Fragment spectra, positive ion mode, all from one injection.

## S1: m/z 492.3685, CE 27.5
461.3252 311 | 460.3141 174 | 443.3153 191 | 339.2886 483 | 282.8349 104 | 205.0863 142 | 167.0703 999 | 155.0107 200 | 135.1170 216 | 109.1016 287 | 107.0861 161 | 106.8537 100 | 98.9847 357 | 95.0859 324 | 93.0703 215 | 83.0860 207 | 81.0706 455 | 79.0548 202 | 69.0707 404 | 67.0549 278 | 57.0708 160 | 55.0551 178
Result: Ion formula probably C29H50NO5+.
Assigned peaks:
- 55.0551 C4H7+
- 57.0708 C4H9+
- 67.0549 C5H7+
- 69.0707 C5H9+
- 79.0548 C6H7+
- 81.0706 C6H9+
- 83.0860 C6H11+
- 93.0703 C7H9+
- 95.0859 C7H11+
- 107.0861 C8H11+
- 109.1016 C8H13+
- 135.1170 C10H15+
- 167.0703 C9H11O3+
- 205.0863 C12H13O3+
- 443.3153 C28H43O4+ (CH7NO lost)

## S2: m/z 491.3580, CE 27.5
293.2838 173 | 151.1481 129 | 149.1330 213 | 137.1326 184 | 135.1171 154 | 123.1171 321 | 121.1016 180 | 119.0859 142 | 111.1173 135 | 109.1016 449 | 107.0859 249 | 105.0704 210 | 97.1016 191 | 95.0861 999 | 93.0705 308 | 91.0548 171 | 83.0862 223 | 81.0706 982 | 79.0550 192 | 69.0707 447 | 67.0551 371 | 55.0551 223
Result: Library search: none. Formula: undetermined. By mass alone: 151.1481 C11H19+, 149.1330 C11H17+, 137.1326 C10H17+, 135.1171 C10H15+, 123.1171 C9H15+, 121.1016 C9H13+, 119.0859 C9H11+, 111.1173 C8H15+, 109.1016 C8H13+, 107.0859 C8H11+, 105.0704 C8H9+, 97.1016 C7H13+, 95.0861 C7H11+, 93.0705 C7H9+, 91.0548 C7H7+. Possible markers: 91.0548 (benzyl or tropylium).

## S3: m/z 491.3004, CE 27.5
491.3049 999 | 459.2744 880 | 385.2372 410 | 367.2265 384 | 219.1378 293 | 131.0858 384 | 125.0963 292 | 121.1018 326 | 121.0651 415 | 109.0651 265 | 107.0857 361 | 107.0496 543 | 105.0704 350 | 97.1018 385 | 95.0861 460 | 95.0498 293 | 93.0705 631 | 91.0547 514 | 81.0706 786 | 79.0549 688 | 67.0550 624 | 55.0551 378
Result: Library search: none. Formula: undetermined. Neutral losses: CH4O to 459.2744. By mass alone: 131.0858 C10H11+, 125.0963 C8H13O+, 121.1018 C9H13+, 121.0651 C8H9O+, 109.0651 C7H9O+, 107.0857 C8H11+, 107.0496 C7H7O+, 105.0704 C8H9+, 97.1018 C7H13+, 95.0861 C7H11+, 95.0498 C6H7O+, 93.0705 C7H9+, 91.0547 C7H7+. Possible markers: 91.0547 (benzyl or tropylium).

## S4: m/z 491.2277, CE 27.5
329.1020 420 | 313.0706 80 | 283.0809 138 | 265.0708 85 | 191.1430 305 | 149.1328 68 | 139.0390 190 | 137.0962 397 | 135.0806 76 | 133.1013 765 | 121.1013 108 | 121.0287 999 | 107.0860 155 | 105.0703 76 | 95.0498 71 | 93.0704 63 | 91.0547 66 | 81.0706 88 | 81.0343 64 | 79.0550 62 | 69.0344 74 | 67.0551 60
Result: Ion C26H35O9+, likely [M+H]+ of C26H34O9; structure open. Class: Fatty Acyls.
Assigned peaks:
- 67.0551 C5H7+
- 69.0344 C4H5O+
- 79.0550 C6H7+
- 81.0343 C5H5O+
- 81.0706 C6H9+
- 91.0547 C7H7+
- 93.0704 C7H9+
- 95.0498 C6H7O+
- 105.0703 C8H9+
- 107.0860 C8H11+
- 121.0287 C7H5O2+
- 121.1013 C9H13+
- 133.1013 C10H13+
- 135.0806 C9H11O+
- 137.0962 C9H13O+
- 139.0390 C7H7O3+
- 149.1328 C11H17+
- 191.1430 C13H19O+
- 265.0708 C13H13O6+
- 283.0809 C13H15O7+
- 329.1020 C18H17O6+
Structure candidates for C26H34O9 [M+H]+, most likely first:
- CC1=CC(=O)CC(C)(C)C1C=CC(C)OC1OC(COC(=O)c2ccc(O)cc2)C(O)C(O)C1O (in silico), p=0.15
- not listed, p=0.85

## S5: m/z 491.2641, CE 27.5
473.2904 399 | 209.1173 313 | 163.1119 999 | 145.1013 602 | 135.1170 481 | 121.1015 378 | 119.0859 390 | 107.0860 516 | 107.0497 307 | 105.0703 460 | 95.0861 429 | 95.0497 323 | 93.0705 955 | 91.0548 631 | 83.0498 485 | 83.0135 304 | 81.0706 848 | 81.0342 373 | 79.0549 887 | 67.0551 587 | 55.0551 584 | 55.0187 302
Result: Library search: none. Formula: undetermined. By mass alone: 163.1119 C11H15O+, 145.1013 C11H13+, 135.1170 C10H15+, 121.1015 C9H13+, 119.0859 C9H11+, 107.0860 C8H11+, 107.0497 C7H7O+, 105.0703 C8H9+, 95.0861 C7H11+, 95.0497 C6H7O+, 93.0705 C7H9+, 91.0548 C7H7+. Possible markers: 91.0548 (benzyl or tropylium).

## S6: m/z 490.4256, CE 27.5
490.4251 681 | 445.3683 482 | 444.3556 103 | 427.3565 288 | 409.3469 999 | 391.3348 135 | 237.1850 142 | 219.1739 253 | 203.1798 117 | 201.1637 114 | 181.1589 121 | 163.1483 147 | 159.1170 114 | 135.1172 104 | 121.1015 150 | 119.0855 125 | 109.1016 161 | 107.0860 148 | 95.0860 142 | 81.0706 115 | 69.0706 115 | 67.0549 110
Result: Ion C31H56NO3+, likely [M+NH4]+ of C31H52O3; structure open.
Assigned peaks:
- 67.0549 C5H7+
- 69.0706 C5H9+
- 81.0706 C6H9+
- 95.0860 C7H11+
- 107.0860 C8H11+
- 109.1016 C8H13+
- 119.0855 C9H11+
- 121.1015 C9H13+
- 135.1172 C10H15+
- 159.1170 C12H15+
- 163.1483 C12H19+
- 181.1589 C12H21O+
- 201.1637 C15H21+
- 203.1798 C15H23+
- 219.1739 C15H23O+
- 237.1850 C15H25O2+
- 409.3469 C29H45O+ (C2H11NO2 lost)
- 445.3683 C29H49O3+ (C2H7N lost)
- 490.4251 C31H56NO3+ (precursor)

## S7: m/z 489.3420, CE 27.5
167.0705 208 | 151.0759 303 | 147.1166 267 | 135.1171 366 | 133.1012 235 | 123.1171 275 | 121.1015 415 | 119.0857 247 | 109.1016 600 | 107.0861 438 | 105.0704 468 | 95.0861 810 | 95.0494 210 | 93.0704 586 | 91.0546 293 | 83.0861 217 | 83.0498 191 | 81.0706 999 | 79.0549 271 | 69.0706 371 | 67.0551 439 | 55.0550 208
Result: Ion C26H49O8+, likely [M+H]+ of C26H48O8; structure open.
Assigned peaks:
- 55.0550 C4H7+
- 67.0551 C5H7+
- 69.0706 C5H9+
- 79.0549 C6H7+
- 81.0706 C6H9+
- 83.0498 C5H7O+
- 83.0861 C6H11+
- 91.0546 C7H7+
- 93.0704 C7H9+
- 95.0494 C6H7O+
- 95.0861 C7H11+
- 105.0704 C8H9+
- 107.0861 C8H11+
- 109.1016 C8H13+
- 119.0857 C9H11+
- 121.1015 C9H13+
- 123.1171 C9H15+
- 133.1012 C10H13+
- 135.1171 C10H15+
- 147.1166 C11H15+
- 151.0759 C9H11O2+
- 167.0705 C9H11O3+

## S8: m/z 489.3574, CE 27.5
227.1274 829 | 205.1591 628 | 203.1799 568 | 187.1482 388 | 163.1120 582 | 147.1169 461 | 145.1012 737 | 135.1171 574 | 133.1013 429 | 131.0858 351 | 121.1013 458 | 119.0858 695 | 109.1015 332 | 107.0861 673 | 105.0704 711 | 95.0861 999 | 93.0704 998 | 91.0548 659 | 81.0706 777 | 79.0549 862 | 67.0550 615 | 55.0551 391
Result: Ion C30H49O5+, likely [M+H]+ of C30H48O5; structure open.
Assigned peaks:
- 55.0551 C4H7+
- 67.0550 C5H7+
- 79.0549 C6H7+
- 81.0706 C6H9+
- 91.0548 C7H7+
- 93.0704 C7H9+
- 95.0861 C7H11+
- 105.0704 C8H9+
- 107.0861 C8H11+
- 109.1015 C8H13+
- 119.0858 C9H11+
- 121.1013 C9H13+
- 131.0858 C10H11+
- 133.1013 C10H13+
- 135.1171 C10H15+
- 145.1012 C11H13+
- 147.1169 C11H15+
- 163.1120 C11H15O+
- 187.1482 C14H19+
- 203.1799 C15H23+
- 205.1591 C14H21O+
- 227.1274 C12H19O4+

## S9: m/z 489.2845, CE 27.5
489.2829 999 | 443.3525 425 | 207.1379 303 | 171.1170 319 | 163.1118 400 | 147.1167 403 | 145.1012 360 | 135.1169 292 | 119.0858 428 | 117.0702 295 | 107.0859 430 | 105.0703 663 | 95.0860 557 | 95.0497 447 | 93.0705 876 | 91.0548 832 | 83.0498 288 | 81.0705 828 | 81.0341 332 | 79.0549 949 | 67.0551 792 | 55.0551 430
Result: Ion formula probably C28H41O7+.
Assigned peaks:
- 55.0551 C4H7+
- 67.0551 C5H7+
- 79.0549 C6H7+
- 81.0341 C5H5O+
- 81.0705 C6H9+
- 83.0498 C5H7O+
- 91.0548 C7H7+
- 93.0705 C7H9+
- 95.0497 C6H7O+
- 95.0860 C7H11+
- 105.0703 C8H9+
- 107.0859 C8H11+
- 117.0702 C9H9+
- 119.0858 C9H11+
- 135.1169 C10H15+
- 145.1012 C11H13+
- 147.1167 C11H15+
- 163.1118 C11H15O+
- 171.1170 C13H15+
- 207.1379 C13H19O2+
- 489.2829 C28H41O7+ (precursor)

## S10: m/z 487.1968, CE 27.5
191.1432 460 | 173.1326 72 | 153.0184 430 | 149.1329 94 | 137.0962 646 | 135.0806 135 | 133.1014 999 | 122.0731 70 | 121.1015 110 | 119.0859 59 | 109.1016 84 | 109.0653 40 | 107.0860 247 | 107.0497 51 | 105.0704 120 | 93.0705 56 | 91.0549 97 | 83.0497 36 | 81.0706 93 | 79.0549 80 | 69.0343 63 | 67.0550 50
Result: Ion formula probably C26H31O9+.
Assigned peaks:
- 67.0550 C5H7+
- 69.0343 C4H5O+
- 79.0549 C6H7+
- 81.0706 C6H9+
- 91.0549 C7H7+
- 93.0705 C7H9+
- 105.0704 C8H9+
- 107.0497 C7H7O+
- 107.0860 C8H11+
- 109.0653 C7H9O+
- 109.1016 C8H13+
- 119.0859 C9H11+
- 121.1015 C9H13+
- 133.1014 C10H13+
- 135.0806 C9H11O+
- 137.0962 C9H13O+
- 149.1329 C11H17+
- 153.0184 C7H5O4+
- 173.1326 C13H17+
- 191.1432 C13H19O+

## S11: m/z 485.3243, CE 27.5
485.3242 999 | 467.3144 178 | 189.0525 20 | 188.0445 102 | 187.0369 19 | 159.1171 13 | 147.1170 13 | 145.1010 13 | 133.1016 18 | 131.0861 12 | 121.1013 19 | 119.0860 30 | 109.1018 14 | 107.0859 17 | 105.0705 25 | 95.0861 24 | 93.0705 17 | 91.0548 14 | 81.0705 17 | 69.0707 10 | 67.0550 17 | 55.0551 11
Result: Ion C30H45O5+, likely [M+H]+ of C30H44O5; structure open.

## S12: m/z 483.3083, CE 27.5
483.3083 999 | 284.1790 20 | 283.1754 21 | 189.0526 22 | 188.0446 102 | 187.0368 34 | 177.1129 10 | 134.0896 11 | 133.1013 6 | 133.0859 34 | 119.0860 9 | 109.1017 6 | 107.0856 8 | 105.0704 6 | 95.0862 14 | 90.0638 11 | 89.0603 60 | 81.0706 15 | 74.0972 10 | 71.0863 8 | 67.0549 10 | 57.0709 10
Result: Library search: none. Tentative formulas, best first: C23H48O8P+ (60% of fragment height). The first would be C23H47O8P as [M+H]+. If C23H48O8P+: fragments: 189.0526 C4H14O6P+, 187.0368 C4H12O6P+, 177.1129 C8H17O4+, 133.1013 C10H13+, 133.0859 C6H13O3+, 119.0860 C9H11+, 109.1017 C8H13+, 107.0856 C8H11+, 105.0704 C8H9+, 95.0862 C7H11+, 89.0603 C4H9O2+, 81.0706 C6H9+, 71.0863 C5H11+, 67.0549 C5H7+, 57.0709 C4H9+.

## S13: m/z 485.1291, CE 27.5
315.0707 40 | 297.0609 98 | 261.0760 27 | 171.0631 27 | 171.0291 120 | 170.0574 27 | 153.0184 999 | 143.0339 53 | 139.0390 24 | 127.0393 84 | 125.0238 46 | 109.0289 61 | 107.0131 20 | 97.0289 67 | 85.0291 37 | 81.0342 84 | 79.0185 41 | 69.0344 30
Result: Tentatively COc1cc(O)cc(OC)c1OC1OC(COC(=O)c2cc(O)c(O)c(O)c2)C(O)C(O)C1O or a related isomer (C21H24O13, [M+H]+). Class: Organooxygen compounds.
Assigned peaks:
- 79.0185 C5H3O+
- 81.0342 C5H5O+
- 97.0289 C5H5O2+
- 109.0289 C6H5O2+
- 125.0238 C6H5O3+
- 127.0393 C6H7O3+
- 143.0339 C6H7O4+
- 153.0184 C7H5O4+
- 171.0291 C7H7O5+
- 297.0609 C13H13O8+
- 315.0707 C13H15O9+

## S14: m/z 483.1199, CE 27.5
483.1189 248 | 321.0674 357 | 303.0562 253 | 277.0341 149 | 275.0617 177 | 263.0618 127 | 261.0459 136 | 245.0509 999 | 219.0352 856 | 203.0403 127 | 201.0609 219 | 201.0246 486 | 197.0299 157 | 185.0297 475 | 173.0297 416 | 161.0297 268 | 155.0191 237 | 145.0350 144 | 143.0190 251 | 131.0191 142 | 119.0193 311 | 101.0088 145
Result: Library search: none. Tentative formulas, best first: C22H24N2NaO7S+ (95% of fragment height). Neutral losses: C6H10O5 to 321.0674, C6H12O6 to 303.0562.

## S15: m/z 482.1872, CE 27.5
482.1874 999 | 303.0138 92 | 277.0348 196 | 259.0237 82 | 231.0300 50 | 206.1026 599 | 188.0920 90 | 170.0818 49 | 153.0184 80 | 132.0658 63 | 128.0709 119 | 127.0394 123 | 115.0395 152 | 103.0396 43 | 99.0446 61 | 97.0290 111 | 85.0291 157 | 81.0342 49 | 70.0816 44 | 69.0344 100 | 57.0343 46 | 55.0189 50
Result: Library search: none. Tentative formulas, best first: C19H32NO13+ (60% of fragment height). If C19H32NO13+: fragment formulas: 259.0237 C13H7O6+, 231.0300 C12H7O5+, 206.1026 C8H16NO5+, 188.0920 C8H14NO4+, 170.0818 C8H12NO3+, 153.0184 C7H5O4+, 127.0394 C6H7O3+, 115.0395 C5H7O3+, 103.0396 C4H7O3+, 99.0446 C5H7O2+, 97.0290 C5H5O2+, 85.0291 C4H5O2+, 81.0342 C5H5O+, 69.0344 C4H5O+, 57.0343 C3H5O+, 55.0189 C3H3O+.

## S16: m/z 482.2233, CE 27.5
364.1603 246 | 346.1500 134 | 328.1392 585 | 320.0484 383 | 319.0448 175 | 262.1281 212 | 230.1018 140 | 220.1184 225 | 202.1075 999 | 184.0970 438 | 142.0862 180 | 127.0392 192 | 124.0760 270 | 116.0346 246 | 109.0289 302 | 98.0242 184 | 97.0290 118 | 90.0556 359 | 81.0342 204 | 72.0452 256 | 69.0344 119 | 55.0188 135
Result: Ion C20H36NO12+, likely [M+H]+ of C20H35NO12; structure open.
Assigned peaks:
- 55.0188 C3H3O+
- 69.0344 C4H5O+
- 72.0452 C3H6NO+
- 81.0342 C5H5O+
- 90.0556 C3H8NO2+
- 97.0290 C5H5O2+
- 98.0242 C4H4NO2+
- 109.0289 C6H5O2+
- 116.0346 C4H6NO3+
- 124.0760 C7H10NO+
- 127.0392 C6H7O3+
- 142.0862 C7H12NO2+
- 184.0970 C9H14NO3+
- 202.1075 C9H16NO4+
- 220.1184 C9H18NO5+
- 230.1018 C10H16NO5+
- 262.1281 C11H20NO6+
- 346.1500 C15H24NO8+
- 364.1603 C15H26NO9+

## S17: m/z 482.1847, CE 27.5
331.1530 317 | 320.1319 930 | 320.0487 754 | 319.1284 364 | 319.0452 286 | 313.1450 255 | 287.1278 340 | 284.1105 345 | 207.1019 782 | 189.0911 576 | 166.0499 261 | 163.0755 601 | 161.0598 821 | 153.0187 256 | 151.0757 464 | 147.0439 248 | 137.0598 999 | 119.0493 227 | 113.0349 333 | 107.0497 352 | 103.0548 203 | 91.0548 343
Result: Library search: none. Formula: undetermined. Neutral losses: C6H10O5 to 320.1319. By mass alone: 166.0499 C8H8NO3+, 151.0757 C9H11O2+, 113.0349 C4H5N2O2+, 107.0497 C7H7O+, 103.0548 C8H7+, 91.0548 C7H7+. Possible markers: 91.0548 (benzyl or tropylium).

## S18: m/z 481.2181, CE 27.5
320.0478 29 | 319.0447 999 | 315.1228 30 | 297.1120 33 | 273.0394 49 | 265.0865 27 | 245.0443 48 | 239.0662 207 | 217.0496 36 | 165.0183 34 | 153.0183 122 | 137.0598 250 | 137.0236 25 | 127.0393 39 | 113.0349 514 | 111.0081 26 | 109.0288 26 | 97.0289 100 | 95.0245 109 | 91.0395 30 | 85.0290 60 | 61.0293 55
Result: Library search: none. Tentative formulas, best first: C23H33N2O9+ (68% of fragment height). By mass alone: 153.0183 C7H5O4+, 113.0349 C4H5N2O2+, 97.0289 C5H5O2+, 95.0245 C4H3N2O+, 85.0290 C4H5O2+.

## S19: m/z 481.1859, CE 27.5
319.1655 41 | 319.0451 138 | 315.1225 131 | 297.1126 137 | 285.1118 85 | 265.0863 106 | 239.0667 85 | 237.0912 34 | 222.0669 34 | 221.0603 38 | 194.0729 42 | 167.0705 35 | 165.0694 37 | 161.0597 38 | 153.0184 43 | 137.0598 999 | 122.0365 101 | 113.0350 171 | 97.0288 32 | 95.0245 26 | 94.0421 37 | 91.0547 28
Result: Ion C27H29O8+, likely [M+H]+ of C27H28O8; structure open.
Assigned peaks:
- 122.0365 C7H6O2+•
- 137.0598 C8H9O2+
- 153.0184 C7H5O4+
- 265.0863 C17H13O3+
- 285.1118 C17H17O4+
- 297.1126 C18H17O4+
- 315.1225 C18H19O5+
- 319.0451 C15H11O8+

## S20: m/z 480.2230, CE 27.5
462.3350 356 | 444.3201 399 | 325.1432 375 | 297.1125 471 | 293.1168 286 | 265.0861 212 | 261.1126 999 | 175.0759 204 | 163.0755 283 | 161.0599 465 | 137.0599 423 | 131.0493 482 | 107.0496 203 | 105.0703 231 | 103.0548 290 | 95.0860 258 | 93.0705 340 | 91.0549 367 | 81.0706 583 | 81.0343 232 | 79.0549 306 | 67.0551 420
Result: Ion formula probably C24H34NO9+.
Assigned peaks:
- 67.0551 C5H7+
- 79.0549 C6H7+
- 81.0343 C5H5O+
- 81.0706 C6H9+
- 91.0549 C7H7+
- 93.0705 C7H9+
- 95.0860 C7H11+
- 103.0548 C8H7+
- 105.0703 C8H9+
- 107.0496 C7H7O+
- 131.0493 C9H7O+
- 137.0599 C8H9O2+
- 161.0599 C10H9O2+
- 163.0755 C10H11O2+
- 175.0759 C11H11O2+
- 261.1126 C15H17O4+

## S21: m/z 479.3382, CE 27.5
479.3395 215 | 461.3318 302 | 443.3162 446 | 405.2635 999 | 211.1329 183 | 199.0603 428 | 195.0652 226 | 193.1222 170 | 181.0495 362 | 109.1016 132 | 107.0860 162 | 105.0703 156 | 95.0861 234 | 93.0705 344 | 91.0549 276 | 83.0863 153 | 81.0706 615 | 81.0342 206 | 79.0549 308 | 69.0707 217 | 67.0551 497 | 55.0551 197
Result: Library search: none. Formula: undetermined. By mass alone: 109.1016 C8H13+, 107.0860 C8H11+, 105.0703 C8H9+, 95.0861 C7H11+, 93.0705 C7H9+, 91.0549 C7H7+. Possible markers: 91.0549 (benzyl or tropylium).

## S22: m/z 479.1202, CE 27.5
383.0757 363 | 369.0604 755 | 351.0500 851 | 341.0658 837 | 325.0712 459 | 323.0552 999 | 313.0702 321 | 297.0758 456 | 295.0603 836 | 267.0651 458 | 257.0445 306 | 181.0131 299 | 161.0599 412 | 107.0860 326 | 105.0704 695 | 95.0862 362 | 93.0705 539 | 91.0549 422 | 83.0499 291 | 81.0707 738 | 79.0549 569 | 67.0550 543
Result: Ion formula probably C22H23O12+.
Assigned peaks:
- 67.0550 C5H7+
- 79.0549 C6H7+
- 81.0707 C6H9+
- 83.0499 C5H7O+
- 91.0549 C7H7+
- 93.0705 C7H9+
- 95.0862 C7H11+
- 105.0704 C8H9+
- 107.0860 C8H11+
- 161.0599 C10H9O2+
- 181.0131 C8H5O5+
- 257.0445 C14H9O5+
- 267.0651 C16H11O4+
- 295.0603 C17H11O5+
- 297.0758 C17H13O5+
- 325.0712 C18H13O6+
- 341.0658 C18H13O7+
- 351.0500 C19H11O7+
- 369.0604 C19H13O8+
- 383.0757 C20H15O8+ (C2H8O4 lost)

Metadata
Study organism: Syzygium hancei
Mass spectrometer: Q Exactive
Study: Reference metabolome of Syzygium hancei, several tissues, redundant spectra removed
